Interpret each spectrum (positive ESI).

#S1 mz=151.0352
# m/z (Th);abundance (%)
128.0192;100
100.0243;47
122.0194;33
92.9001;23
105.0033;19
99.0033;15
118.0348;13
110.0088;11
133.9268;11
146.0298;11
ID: Likely magnesium adduct ion: MgC5H7N2O2+. Retention 105 s.

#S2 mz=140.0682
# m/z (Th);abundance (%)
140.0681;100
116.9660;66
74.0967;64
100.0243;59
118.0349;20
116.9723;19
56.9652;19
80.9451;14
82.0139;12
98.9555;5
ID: Best ion formula, uncertain: C5H11NNaO2+. Another ion of the same compound would help confirm this. Much of the strong signal is not assigned to this ion. Retention 48 s.

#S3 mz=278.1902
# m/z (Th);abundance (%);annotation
278.1901;100;C20H24N+ precursor
204.0439;61;
91.0544;46;C7H7+
233.1329;35;C18H17+
124.0869;33;
156.0114;31;
105.0697;25;C8H9+
117.0699;23;C9H9+
59.0495;22;
191.0851;13;C15H11+
ID: The ion is C20H24N+. Likely class: Dibenzocycloheptenes. Retention 565 s.

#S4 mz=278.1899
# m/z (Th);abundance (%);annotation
278.1900;100;C20H24N+ precursor
204.0439;41;
233.1324;37;C18H17+
91.0543;36;C7H7+
105.0699;28;C8H9+
117.0699;26;C9H9+
124.0868;24;
156.0113;19;
108.0446;7;
191.0854;7;C15H11+
ID: The ion is C20H24N+. Likely class: Dibenzocycloheptenes. Retention 507 s.

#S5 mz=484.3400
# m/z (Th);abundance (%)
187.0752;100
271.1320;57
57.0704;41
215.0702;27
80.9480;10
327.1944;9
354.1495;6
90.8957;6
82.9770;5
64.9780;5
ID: Small ions: 57.0704 C4H9+. Tentative formulas, best first: C30H46NO4+ (score 0.19, explains 68%). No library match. Retention 551 s.

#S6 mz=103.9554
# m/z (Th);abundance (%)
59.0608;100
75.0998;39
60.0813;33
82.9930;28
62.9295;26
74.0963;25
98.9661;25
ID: No confident formula. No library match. Retention 673 s.

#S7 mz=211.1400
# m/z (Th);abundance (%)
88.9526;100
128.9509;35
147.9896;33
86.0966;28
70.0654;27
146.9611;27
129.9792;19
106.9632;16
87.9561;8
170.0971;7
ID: Small ions: 86.0966 C5H12N+. No confident formula. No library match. Retention 314 s.

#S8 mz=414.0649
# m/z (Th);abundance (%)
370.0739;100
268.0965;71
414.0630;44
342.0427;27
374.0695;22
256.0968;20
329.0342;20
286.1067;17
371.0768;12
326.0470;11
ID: Losses from the precursor: CO2 to 370.0739. Tentative formulas, best first: C20H16NO7S+ (score 0.18, explains 77%). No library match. Retention 388 s.

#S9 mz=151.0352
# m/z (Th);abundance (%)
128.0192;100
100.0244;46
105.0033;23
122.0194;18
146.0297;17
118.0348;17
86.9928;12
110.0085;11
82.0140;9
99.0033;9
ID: Likely magnesium adduct ion: MgC5H7N2O2+. Retention 75 s.

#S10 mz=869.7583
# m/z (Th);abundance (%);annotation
95.0856;100;C7H11+
57.0703;76;C4H9+
71.0857;65;C5H11+
81.0700;60;C6H9+
83.0856;58;C6H11+
85.1012;48;C6H13+
69.0700;47;C5H9+
97.1010;42;C7H13+
109.1011;38;C8H13+
67.0545;35;C5H7+
ID: Best ion formula, uncertain: C54H102NaO6+. Retention 634 s.

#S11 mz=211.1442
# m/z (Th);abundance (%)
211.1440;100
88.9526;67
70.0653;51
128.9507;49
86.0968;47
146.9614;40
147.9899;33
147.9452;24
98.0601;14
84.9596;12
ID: The ion is C11H19N2O2+. Much of the strong signal is not assigned to this ion. Retention 215 s.

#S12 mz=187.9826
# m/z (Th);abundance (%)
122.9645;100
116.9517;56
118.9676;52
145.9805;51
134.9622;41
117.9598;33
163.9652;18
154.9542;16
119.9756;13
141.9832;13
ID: Reads as inorganic or metal-containing ion. Retention 591 s.

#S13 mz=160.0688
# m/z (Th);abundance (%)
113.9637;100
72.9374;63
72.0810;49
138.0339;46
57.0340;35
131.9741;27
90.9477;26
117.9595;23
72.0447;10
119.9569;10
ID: Reads as inorganic or metal-containing ion. Retention 250 s.

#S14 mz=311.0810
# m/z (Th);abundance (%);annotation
311.0800;100;C12H15N4O4S+ precursor
156.0770;82;C6H10N3O2+
156.0113;66;C6H6NO2S+
108.0445;31;C6H6NO+
284.0912;13;
266.0804;12;
218.0232;11;C6H8N3O4S+
155.0691;10;C6H9N3O2+•
84.9599;8;
80.9482;8;
ID: [M+H]+ of C12H14N4O4S; best candidate, uncertain: Sulfadimethoxine, COc1cc(NS(=O)(=O)c2ccc(N)cc2)nc(OC)n1. Likely class: Benzene and substituted derivatives. Retention 333 s.
Structure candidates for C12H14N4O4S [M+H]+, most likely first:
Sulfadimethoxine, COc1cc(NS(=O)(=O)c2ccc(N)cc2)nc(OC)n1 (66%)
sulphamoprine, COc1cc(OC)nc(NS(=O)(=O)c2ccc(N)cc2)n1 (19%)
Sulfadoxine, COc1ncnc(NS(=O)(=O)c2ccc(N)cc2)c1OC (7%)
not listed (8%)

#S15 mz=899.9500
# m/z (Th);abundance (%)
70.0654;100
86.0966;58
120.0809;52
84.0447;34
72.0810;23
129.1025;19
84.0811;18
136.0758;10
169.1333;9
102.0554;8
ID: Small ions: 136.0758 C8H10NO+, 129.1025 C6H13N2O+, 120.0809 C8H10N+, 102.0554 C4H8NO2+, 86.0966 C5H12N+, 84.0811 C5H10N+, 84.0447 C4H6NO+, 72.0810 C4H10N+, 70.0654 C4H8N+. No confident formula. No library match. Retention 369 s.

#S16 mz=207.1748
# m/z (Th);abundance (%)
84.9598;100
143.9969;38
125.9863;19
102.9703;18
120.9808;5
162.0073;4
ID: Best ion formula, uncertain: C14H23O+. This scan alone may not settle the call. Much of the strong signal is not assigned to this ion. Retention 312 s.

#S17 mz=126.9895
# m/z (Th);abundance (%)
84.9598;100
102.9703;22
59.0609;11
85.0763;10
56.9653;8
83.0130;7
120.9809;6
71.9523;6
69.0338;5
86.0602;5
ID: Reads as inorganic or metal-containing ion. Retention 414 s.

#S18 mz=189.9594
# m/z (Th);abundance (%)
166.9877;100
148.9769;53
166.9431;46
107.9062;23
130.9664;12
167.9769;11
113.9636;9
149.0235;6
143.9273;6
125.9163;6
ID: Reads as inorganic or metal-containing ion. Retention 743 s.

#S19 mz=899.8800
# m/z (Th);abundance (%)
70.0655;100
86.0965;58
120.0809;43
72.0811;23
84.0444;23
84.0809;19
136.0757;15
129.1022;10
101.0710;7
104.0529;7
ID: Small ions: 136.0757 C8H10NO+, 129.1022 C6H13N2O+, 120.0809 C8H10N+, 101.0710 C4H9N2O+, 86.0965 C5H12N+, 84.0809 C5H10N+, 84.0444 C4H6NO+, 72.0811 C4H10N+, 70.0655 C4H8N+. No confident formula. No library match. Retention 300 s.

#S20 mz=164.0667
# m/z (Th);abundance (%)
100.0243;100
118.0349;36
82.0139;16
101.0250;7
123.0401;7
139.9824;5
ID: Likely magnesium adduct ion: MgC6H10N3O+. Retention 49 s.

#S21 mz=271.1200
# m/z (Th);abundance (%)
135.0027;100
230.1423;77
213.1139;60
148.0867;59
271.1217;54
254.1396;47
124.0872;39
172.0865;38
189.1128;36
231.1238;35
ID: Small ions: 172.0865 C10H10N3+, 148.0867 C8H10N3+. No confident formula. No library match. Retention 708 s.

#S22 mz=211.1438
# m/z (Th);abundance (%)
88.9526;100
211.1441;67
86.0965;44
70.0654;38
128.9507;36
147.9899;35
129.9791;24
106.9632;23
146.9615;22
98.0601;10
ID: The ion is C11H19N2O2+. Much of the strong signal is not assigned to this ion. Retention 279 s.

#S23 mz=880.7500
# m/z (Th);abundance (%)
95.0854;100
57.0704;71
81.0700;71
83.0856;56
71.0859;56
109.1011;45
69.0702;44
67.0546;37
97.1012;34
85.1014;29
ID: Small ions: 109.1011 C8H13+, 97.1012 C7H13+, 95.0854 C7H11+, 85.1014 C6H13+, 83.0856 C6H11+, 81.0700 C6H9+, 71.0859 C5H11+, 69.0702 C5H9+, 67.0546 C5H7+, 57.0704 C4H9+. No confident formula. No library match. Retention 597 s.

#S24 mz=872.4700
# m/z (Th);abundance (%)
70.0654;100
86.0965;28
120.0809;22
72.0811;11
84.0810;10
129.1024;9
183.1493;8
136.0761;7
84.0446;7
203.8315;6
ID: Small ions: 136.0761 C8H10NO+, 129.1024 C6H13N2O+, 120.0809 C8H10N+, 86.0965 C5H12N+, 84.0810 C5H10N+, 84.0446 C4H6NO+, 72.0811 C4H10N+, 70.0654 C4H8N+. No confident formula. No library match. Retention 344 s.

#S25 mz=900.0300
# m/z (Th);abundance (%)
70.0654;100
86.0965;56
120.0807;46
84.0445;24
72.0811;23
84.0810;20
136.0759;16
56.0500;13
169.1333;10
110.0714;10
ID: Small ions: 136.0759 C8H10NO+, 120.0807 C8H10N+, 86.0965 C5H12N+, 84.0810 C5H10N+, 84.0445 C4H6NO+, 72.0811 C4H10N+, 70.0654 C4H8N+, 56.0500 C3H6N+. No confident formula. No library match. Retention 310 s.

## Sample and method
Acquired on: Q Exactive
Preparation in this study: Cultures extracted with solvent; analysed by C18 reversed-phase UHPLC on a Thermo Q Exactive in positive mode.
Run type: standard
Method: C18 RP-UHPLC positive, Q Exactive
Study: cheese cultures - Jan 2018
Keywords: cheese, bacteria, fungi, untargeted
